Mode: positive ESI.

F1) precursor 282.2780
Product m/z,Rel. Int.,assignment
95.0855,0.116,C7H11+
97.1011,0.170,C7H13+
100.0756,0.076,C5H10NO+
109.1011,0.098,C8H13+
111.0804,0.060,C7H11O+
111.1168,0.116,C8H15+
114.0912,0.116,C6H12NO+
121.1011,0.091,C9H13+
123.1167,0.059,C9H15+
125.0959,0.060,C8H13O+
128.1068,0.094,C7H14NO+
135.1167,0.138,C10H15+
142.1224,0.067,C8H16NO+
149.1323,0.123,C11H17+
163.1479,0.081,
247.2416,0.362,C18H31+
265.2522,0.317,C18H33O+
282.2788,1.000,precursor
Assignment: Tentatively the lipid FA 18:1 amide (C18H35NO, [M+H]+). Estimated probability 0.51. It comes off at 3352 s.

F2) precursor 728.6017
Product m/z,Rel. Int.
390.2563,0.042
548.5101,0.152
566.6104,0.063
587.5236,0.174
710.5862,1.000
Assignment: Tentative composition C42H82NO8+. It comes off at 3316 s.

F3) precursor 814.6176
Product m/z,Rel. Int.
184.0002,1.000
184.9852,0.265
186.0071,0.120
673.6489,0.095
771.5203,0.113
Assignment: Tentatively the lipid PC 36:0 (C44H88NO8P, [M+Na]+). What was isolated is the M+2 isotope of that ion. Estimated probability 0.51. It comes off at 3368 s.

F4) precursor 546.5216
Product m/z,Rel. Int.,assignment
250.2525,0.137,C17H32N+
262.2526,1.000,C18H32N+
280.2629,0.194,C18H34NO+
Assignment: Tentatively the lipid Cer 36:2;O2 (C36H69NO3, [M+H-H2O]+). Estimated probability 0.63. It comes off at 3362 s.

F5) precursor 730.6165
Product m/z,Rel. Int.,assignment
95.0855,0.050,C7H11+
109.1010,0.046,C8H13+
184.0728,0.129,C9H12O4+•
266.2837,0.355,C18H36N+
284.2943,0.831,C18H38NO+
302.3047,0.095,C18H40NO2+
532.5433,0.078,C36H70NO+
550.5544,1.000,C36H72NO2+
Assignment: Likely the lipid HexCer 36:0;O2 (C42H83NO8, [M+H]+). Estimated probability 0.79. It comes off at 3388 s.

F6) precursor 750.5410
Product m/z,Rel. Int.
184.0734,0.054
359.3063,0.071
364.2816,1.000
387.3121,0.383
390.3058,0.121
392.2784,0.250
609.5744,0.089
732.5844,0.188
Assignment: Ion formula C43H77NO7P+; adduct and structure open. A better scan would help confirm this. It comes off at 3352 s.

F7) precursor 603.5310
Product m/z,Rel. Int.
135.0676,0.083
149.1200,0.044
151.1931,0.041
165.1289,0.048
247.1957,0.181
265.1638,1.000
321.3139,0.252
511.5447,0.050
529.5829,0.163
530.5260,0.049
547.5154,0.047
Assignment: Ion formula C39H71O4+; adduct and structure open. A better scan would help confirm this. It comes off at 3344 s.

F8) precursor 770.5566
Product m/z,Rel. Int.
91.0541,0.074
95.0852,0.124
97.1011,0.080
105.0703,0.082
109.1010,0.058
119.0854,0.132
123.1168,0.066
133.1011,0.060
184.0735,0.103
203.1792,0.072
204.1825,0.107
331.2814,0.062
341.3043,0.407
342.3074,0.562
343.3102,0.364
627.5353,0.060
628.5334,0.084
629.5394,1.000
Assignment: Losses from the precursor: C2H8NO4P to 629.5394. Low-mass fragments fit 133.1011 C10H13+, 123.1168 C9H15+, 119.0854 C9H11+, 109.1010 C8H13+, 105.0703 C8H9+, 97.1011 C7H13+, 95.0852 C7H11+, 91.0541 C7H7+. It comes off at 3364 s.

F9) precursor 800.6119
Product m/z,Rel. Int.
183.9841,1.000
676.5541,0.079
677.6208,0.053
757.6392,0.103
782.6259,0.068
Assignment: Ion formula C45H87NO8P+; adduct and structure open. A better scan would help confirm this. Much of the strong signal is not assigned to this ion. It comes off at 3387 s.

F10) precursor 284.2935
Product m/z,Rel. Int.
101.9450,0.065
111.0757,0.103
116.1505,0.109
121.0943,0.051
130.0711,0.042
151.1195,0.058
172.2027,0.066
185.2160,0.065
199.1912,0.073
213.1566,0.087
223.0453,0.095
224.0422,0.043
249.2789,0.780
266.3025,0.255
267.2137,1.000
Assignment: Tentative composition C18H38NO+. Much of the strong signal is not assigned to this ion. It comes off at 3388 s.

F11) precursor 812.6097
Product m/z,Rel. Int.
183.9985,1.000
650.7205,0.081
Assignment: Tentative composition C46H87NO8P+. A better scan would help confirm this. It comes off at 3363 s.

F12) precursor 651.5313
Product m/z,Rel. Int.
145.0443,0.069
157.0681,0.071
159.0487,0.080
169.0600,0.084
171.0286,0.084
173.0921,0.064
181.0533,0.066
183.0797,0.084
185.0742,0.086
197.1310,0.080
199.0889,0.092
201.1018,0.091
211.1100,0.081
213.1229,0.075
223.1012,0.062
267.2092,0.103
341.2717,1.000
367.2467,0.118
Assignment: Ion formula C43H71O4+; adduct and structure open. A better scan would help confirm this. It comes off at 3320 s.

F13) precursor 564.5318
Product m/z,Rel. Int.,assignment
97.1000,0.046,
185.8522,0.043,
235.9617,0.041,
250.2502,0.075,
262.2524,1.000,C18H32N+
267.2666,0.084,
280.2626,0.217,C18H34NO+
294.7832,0.049,
337.9700,0.041,
Assignment: Tentatively the lipid Cer 36:2;O2 (C36H69NO3, [M+H]+). Estimated probability 0.63. It comes off at 3362 s.

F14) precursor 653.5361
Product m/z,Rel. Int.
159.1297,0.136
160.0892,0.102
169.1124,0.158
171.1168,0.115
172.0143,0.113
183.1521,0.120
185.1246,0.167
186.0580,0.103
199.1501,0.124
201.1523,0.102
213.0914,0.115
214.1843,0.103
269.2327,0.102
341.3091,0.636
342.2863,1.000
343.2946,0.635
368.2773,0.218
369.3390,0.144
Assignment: Low-mass fragments fit 171.1168 C13H15+. It comes off at 3329 s.

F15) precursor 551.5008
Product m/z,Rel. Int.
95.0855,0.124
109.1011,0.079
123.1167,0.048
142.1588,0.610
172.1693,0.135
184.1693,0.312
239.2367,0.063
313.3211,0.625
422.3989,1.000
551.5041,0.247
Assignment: Tentative composition C35H67O4+. A better scan would help confirm this. Much of the strong signal is not assigned to this ion. It comes off at 3383 s.

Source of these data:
Source: Mus musculus
Mass spectrometer: LTQ Orbitrap Velos
Strain: C57BL/6J
Time: 1 days
Extract: MPLEx chloroform/methanol, lipid phase
Treatment: wild-type West Nile virus
Method: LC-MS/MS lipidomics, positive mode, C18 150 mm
Material: brain cortex
Dataset: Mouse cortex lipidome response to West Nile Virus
Keywords: omics, lipidomics, WNV
